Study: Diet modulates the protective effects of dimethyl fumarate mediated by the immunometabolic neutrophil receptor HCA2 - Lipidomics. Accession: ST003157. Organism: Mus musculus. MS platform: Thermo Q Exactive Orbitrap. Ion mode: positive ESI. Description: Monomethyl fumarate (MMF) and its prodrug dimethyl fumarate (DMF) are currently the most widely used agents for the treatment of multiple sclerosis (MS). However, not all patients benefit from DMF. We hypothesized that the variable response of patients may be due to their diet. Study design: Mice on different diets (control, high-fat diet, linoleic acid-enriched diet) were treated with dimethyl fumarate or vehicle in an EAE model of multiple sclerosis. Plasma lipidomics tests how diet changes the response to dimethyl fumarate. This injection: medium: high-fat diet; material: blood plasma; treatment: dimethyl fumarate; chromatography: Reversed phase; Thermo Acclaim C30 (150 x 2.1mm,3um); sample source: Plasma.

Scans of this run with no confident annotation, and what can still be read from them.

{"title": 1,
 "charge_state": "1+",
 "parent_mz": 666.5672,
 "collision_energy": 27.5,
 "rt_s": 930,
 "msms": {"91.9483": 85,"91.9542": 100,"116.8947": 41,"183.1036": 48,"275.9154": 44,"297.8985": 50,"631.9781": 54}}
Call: Reads as inorganic or metal-containing ion. Estimated probability 0.65.

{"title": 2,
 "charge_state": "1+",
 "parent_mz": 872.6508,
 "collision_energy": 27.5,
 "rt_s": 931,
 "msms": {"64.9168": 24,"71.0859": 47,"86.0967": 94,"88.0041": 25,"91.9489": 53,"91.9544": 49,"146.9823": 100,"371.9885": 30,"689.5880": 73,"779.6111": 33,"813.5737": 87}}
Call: Ion C50H92NNaO7P+, likely [M+Na]+ of C50H92NO7P; structure open. Estimated probability 0.72.
Annotated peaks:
  m/z 813.5737 C47H83NaO7P+ (loss of C3H9N)
  m/z 146.9823 C2H5NaO4P+
  m/z 88.0041 C2H2NO3+
  m/z 86.0967 C5H12N+
  m/z 71.0859 C5H11+

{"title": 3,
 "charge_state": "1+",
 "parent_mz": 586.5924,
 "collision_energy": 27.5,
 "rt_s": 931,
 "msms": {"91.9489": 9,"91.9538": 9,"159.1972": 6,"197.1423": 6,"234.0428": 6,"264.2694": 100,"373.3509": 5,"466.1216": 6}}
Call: Best ion formula, uncertain: C40H76NO+. This ion alone may not settle the call. Estimated probability 0.79.
Annotated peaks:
  m/z 264.2694 C18H34N+

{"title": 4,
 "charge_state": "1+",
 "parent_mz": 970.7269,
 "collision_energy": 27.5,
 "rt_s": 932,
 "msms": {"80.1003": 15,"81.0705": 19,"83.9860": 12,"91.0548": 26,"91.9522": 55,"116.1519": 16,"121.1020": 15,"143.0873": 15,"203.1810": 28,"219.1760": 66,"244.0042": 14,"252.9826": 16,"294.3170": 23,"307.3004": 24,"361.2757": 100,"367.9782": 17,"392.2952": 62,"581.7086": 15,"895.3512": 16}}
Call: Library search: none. Formula: undetermined. By mass alone: 121.1020 C9H13+, 91.0548 C7H7+, 81.0705 C6H9+. Often a marker: 91.0548 (benzyl or tropylium); isomers are possible.

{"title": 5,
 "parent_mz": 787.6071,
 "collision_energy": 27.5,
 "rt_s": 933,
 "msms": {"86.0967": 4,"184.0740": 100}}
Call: The ion is C44H85NO8P+. Likely class: Glycerophospholipids. The selected precursor is its M+1 isotope peak. Estimated probability 0.91. The spectrum may be mixed.

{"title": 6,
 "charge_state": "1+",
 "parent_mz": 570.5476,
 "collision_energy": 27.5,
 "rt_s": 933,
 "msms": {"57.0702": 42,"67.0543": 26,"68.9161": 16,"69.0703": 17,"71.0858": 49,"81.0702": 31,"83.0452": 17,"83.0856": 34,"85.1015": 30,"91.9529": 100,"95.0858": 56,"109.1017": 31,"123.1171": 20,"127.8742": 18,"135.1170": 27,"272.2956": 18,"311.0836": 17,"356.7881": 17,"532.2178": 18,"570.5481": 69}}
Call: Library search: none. Formula: undetermined. By mass alone: 135.1170 C10H15+, 123.1171 C9H15+, 109.1017 C8H13+, 95.0858 C7H11+, 85.1015 C6H13+, 83.0856 C6H11+, 81.0702 C6H9+, 71.0858 C5H11+, 69.0703 C5H9+, 67.0543 C5H7+, 57.0702 C4H9+.

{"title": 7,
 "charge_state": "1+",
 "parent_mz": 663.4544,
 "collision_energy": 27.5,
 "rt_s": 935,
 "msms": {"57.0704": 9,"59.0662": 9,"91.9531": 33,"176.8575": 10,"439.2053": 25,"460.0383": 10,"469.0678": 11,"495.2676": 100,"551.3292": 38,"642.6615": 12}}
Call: Likely Tris(2,4-di-tert-butylphenyl)phosphate, CC(C)(C)c1ccc(OP(=O)(Oc2ccc(C(C)(C)C)cc2C(C)(C)C)Oc2ccc(C(C)(C)C)cc2C(C)(C)C)c(C(C)(C)C)c1 or a close isomer (C42H63O4P, [M+H]+). Estimated probability 0.85.
Annotated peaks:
  m/z 551.3292 C34H48O4P+ (loss of C8H16)
  m/z 495.2676 C30H40O4P+ (loss of C12H24)
  m/z 439.2053 C26H32O4P+
  m/z 57.0704 C4H9+
Structure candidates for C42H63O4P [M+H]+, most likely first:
  Tris(2,4-di-tert-butylphenyl)phosphate, CC(C)(C)c1ccc(OP(=O)(Oc2ccc(C(C)(C)C)cc2C(C)(C)C)Oc2ccc(C(C)(C)C)cc2C(C)(C)C)c(C(C)(C)C)c1: 0.37
  tris(3,5-ditert-butylphenyl) phosphate, CC(C)(C)c1cc(OP(=O)(Oc2cc(C(C)(C)C)cc(C(C)(C)C)c2)Oc2cc(C(C)(C)C)cc(C(C)(C)C)c2)cc(C(C)(C)C)c1: 0.04
  something else: 0.59

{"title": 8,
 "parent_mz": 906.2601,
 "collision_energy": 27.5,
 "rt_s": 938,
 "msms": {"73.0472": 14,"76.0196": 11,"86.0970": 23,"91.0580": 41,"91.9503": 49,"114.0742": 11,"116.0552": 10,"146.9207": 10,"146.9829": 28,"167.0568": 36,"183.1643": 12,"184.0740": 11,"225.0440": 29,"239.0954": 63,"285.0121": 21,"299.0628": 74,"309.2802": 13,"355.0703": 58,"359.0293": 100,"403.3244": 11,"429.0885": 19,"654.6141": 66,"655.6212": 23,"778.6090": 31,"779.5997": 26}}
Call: Reads as siloxane background ion. Estimated probability 0.95.

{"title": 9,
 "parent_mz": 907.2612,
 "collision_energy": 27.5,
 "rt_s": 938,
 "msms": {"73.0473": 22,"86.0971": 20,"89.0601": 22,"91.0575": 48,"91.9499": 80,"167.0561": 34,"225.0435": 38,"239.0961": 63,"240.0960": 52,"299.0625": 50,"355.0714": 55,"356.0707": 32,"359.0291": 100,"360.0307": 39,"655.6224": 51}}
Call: Reads as siloxane background ion. Estimated probability 0.95.

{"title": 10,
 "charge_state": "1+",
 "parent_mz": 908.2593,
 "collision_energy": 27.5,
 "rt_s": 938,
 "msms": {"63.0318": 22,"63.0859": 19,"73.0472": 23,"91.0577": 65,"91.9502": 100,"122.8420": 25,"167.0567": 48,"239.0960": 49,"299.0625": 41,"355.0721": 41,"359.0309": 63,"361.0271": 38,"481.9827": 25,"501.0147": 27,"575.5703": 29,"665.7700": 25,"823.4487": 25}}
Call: Reads as siloxane background ion. A better scan would help confirm this. Estimated probability 0.93.

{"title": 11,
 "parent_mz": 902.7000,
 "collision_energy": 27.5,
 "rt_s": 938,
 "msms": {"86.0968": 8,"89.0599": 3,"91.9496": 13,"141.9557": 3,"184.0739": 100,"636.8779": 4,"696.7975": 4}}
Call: Likely the lipid PC O-46:7 (C54H96NO7P, [M+H]+). Estimated probability 0.86.
Annotated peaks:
  m/z 184.0739 C5H15NO4P+
  m/z 86.0968 C5H12N+

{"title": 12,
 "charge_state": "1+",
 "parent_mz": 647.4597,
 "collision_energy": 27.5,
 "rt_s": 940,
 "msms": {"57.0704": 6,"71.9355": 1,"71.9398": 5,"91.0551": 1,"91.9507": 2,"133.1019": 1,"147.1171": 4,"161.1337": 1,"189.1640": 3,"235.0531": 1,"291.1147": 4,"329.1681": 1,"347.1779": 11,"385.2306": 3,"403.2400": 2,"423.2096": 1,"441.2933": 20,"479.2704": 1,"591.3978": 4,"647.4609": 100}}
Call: Tentatively Irgafos 168, CC(C)(C)c1ccc(OP(Oc2ccc(C(C)(C)C)cc2C(C)(C)C)Oc2ccc(C(C)(C)C)cc2C(C)(C)C)c(C(C)(C)C)c1 (C42H63O3P, [M+H]+). Likely class: Benzene and substituted derivatives. Estimated probability 0.60.
Annotated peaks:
  m/z 647.4609 C42H64O3P+ (precursor)
  m/z 591.3978 C38H56O3P+ (loss of C4H8)
  m/z 423.2096 C26H32O3P+
  m/z 403.2400 C24H36O3P+
  m/z 347.1779 C20H28O3P+
  m/z 291.1147 C16H20O3P+
  m/z 235.0531 C12H12O3P+
  m/z 189.1640 C14H21+
  m/z 147.1171 C11H15+
  m/z 57.0704 C4H9+
Structure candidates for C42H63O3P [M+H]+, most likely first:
  Irgafos 168, CC(C)(C)c1ccc(OP(Oc2ccc(C(C)(C)C)cc2C(C)(C)C)Oc2ccc(C(C)(C)C)cc2C(C)(C)C)c(C(C)(C)C)c1: 0.60
  tris(3,5-ditert-butylphenyl) phosphite, CC(C)(C)c1cc(OP(Oc2cc(C(C)(C)C)cc(C(C)(C)C)c2)Oc2cc(C(C)(C)C)cc(C(C)(C)C)c2)cc(C(C)(C)C)c1: 0.07
  something else: 0.33

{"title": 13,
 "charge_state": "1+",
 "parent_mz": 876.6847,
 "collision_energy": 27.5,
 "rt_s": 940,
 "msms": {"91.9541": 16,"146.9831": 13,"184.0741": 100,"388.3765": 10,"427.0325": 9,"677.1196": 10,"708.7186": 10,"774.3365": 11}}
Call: Best ion formula, uncertain: C52H95NO7P+. Estimated probability 0.64.
Annotated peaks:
  m/z 184.0741 C5H15NO4P+

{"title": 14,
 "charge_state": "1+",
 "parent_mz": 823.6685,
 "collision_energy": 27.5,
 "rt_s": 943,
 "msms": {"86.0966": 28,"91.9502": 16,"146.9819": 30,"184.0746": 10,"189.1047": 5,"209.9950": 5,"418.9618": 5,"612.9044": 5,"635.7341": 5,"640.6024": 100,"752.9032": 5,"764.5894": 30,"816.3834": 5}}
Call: Ion C46H93N2NaO6P+, likely [M+Na]+ of C46H93N2O6P; structure open. Likely class: Sphingolipids. A better scan would help confirm this. Estimated probability 0.86.
Annotated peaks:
  m/z 146.9819 C2H5NaO4P+
  m/z 86.0966 C5H12N+

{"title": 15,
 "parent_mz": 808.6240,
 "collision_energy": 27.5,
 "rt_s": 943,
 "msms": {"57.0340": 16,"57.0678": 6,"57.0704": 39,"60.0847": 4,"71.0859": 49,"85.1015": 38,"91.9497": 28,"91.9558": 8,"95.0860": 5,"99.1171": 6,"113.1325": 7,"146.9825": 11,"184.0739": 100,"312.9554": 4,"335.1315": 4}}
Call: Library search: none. Formula: undetermined. By mass alone: 113.1325 C8H17+, 99.1171 C7H15+, 85.1015 C6H13+, 71.0859 C5H11+, 57.0704 C4H9+, 57.0340 C3H5O+.

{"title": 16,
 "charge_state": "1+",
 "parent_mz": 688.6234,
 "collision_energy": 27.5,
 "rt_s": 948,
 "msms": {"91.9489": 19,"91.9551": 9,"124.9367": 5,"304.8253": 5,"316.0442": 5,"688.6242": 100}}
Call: The ion is C42H83NNaO4+. This ion alone may not settle the call.

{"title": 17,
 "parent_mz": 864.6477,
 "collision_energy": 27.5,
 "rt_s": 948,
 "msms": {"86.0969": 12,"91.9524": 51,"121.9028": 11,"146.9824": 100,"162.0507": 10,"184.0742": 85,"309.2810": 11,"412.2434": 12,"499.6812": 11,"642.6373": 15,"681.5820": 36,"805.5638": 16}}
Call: Best ion formula, uncertain: C50H91NO8P+.

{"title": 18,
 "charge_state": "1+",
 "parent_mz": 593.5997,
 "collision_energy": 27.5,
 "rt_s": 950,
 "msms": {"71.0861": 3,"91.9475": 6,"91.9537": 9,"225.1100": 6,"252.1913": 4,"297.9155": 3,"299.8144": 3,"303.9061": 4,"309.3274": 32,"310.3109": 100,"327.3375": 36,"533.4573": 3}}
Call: Likely CCCCCCCCCCCCCCCCCC(=O)NCCNC(=O)CCCCCCCCCCCCCCCCC or a close isomer (C38H76N2O2, [M+H]+). Likely class: Fatty Acyls. Estimated probability 0.73.
Annotated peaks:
  m/z 327.3375 C20H43N2O+
  m/z 310.3109 C20H40NO+
  m/z 309.3274 C20H41N2+
Structure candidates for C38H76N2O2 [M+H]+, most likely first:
  CCCCCCCCCCCCCCCCCC(=O)NCCNC(=O)CCCCCCCCCCCCCCCCC: 0.73
  something else: 0.27

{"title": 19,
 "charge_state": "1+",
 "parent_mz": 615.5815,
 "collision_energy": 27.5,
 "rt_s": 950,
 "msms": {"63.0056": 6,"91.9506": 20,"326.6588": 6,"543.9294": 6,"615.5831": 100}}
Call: The ion is C38H76N2NaO2+. This ion alone may not settle the call.
